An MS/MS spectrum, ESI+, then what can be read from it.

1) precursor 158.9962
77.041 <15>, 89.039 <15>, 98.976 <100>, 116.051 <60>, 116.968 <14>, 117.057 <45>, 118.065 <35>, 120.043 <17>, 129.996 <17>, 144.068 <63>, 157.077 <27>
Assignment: Probably not a sample metabolite as such: iron adduct ion, FeC2H7N4O+. A better scan would help confirm this. Confidence 0.75. tR 2.1 min.

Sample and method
Source: Pseudomonas aeruginosa
Instrument: impact
Study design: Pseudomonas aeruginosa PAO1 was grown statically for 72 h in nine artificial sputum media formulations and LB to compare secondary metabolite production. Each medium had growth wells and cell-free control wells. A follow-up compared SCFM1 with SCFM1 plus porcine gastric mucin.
Time: 72 h
Porcine gastric mucin % w/v: 0.5
Strain: PAO1
Setting: static 24-well plate, 37 C
Medium: Romling artificial sputum medium
Study: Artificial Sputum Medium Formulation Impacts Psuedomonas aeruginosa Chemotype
Tags: artificial sputum medium, ASM, Biofilm
Accession: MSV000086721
